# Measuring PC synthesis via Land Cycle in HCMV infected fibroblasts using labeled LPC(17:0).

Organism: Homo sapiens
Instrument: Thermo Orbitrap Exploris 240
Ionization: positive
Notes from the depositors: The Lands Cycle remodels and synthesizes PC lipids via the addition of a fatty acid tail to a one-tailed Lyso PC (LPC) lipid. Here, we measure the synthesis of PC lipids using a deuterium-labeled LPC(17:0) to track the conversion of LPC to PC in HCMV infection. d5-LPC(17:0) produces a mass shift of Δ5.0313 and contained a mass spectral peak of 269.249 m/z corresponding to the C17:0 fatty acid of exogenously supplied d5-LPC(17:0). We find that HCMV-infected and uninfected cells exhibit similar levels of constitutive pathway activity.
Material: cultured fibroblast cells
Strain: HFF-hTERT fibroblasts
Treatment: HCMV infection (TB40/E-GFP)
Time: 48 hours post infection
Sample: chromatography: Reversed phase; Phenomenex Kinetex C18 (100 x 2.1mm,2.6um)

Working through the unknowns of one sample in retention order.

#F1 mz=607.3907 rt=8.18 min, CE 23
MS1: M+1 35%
strong, above 10% of base peak | 551.327 [C34H48O4P+] 495.265 [C30H40O4P+] 607.390 [precursor]
weak, below 10% | 439.203 552.331 496.269
Annotation: Ion C38H56O4P+, likely [M+H]+ of C38H55O4P; structure open. Confidence 0.87.
Structure candidates for C38H55O4P [M+H]+, most likely first: CC(C)(C)c1ccc(OP(=O)(Oc2ccc(C(C)(C)C)cc2C(C)(C)C)Oc2ccc(C(C)(C)C)cc2C(C)(C)C)cc1 (in silico) 0.17; (2-tert-butylphenyl) bis(2,4-ditert-butylphenyl) phosphate, CC(C)(C)c1ccc(OP(=O)(Oc2ccccc2C(C)(C)C)Oc2ccc(C(C)(C)C)cc2C(C)(C)C)c(C(C)(C)C)c1 0.03; something else 0.80

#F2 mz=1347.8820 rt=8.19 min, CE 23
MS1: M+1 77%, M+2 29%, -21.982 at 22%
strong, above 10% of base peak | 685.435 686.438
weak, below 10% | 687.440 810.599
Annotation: Best ion formula, uncertain: C84H126NaO8P2+. This ion alone may not settle the call. Some main peaks are unassigned, so the spectrum may be mixed.

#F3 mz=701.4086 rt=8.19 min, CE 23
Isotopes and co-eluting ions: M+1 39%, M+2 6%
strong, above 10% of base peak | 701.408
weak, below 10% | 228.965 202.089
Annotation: Best ion formula, uncertain: C42H63KO4P+. This ion alone may not settle the call.

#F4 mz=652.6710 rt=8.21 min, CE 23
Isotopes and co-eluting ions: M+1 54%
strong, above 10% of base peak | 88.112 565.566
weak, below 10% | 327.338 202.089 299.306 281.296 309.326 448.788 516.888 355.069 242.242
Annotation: Tentative formulas, best first: C41H86N3O2+ (score 0.65, explains 72%). If C41H86N3O2+: fragments: 565.566 C36H73N2O2+, 327.338 C20H43N2O+, 309.326 C20H41N2+, 299.306 C18H39N2O+, 281.296 C18H37N2+, 88.112 C5H14N+.

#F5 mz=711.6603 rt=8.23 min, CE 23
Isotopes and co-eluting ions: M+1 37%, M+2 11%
strong, above 10% of base peak | 102.128 [C6H16N+]
weak, below 10% | 85.101 [C6H13+] 202.089 228.967 328.174 124.833 178.844
Annotation: Best ion formula, uncertain: C43H87N2O5+. Confidence 0.51.

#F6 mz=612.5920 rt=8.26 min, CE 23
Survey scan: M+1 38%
strong, above 10% of base peak | 612.591 [precursor] 283.263 [C18H35O2+]
weak, below 10% | 311.294 [C20H39O2+] 264.268 [C18H34N+] 357.067 355.070
Annotation: Best ion formula, uncertain: C38H78NO4+.

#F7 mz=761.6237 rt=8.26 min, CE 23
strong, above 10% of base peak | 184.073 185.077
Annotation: Probably PC O-35:1, C43H86NO7P, as [M+H]+. The selected precursor is its M+1 isotope peak. Confidence 0.86. The spectrum may be mixed.

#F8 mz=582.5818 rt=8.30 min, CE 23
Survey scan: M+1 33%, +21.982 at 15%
strong, above 10% of base peak | 564.571 [C37H74NO2+] 582.583 [precursor] 298.310 [C19H40NO+]
weak, below 10% | 284.295 [C18H38NO+] 316.321 [C19H42NO2+] 546.560 565.574 280.300
Annotation: Tentatively the lipid Cer 37:0;O2 (C37H75NO3, [M+H]+). Confidence 0.55.
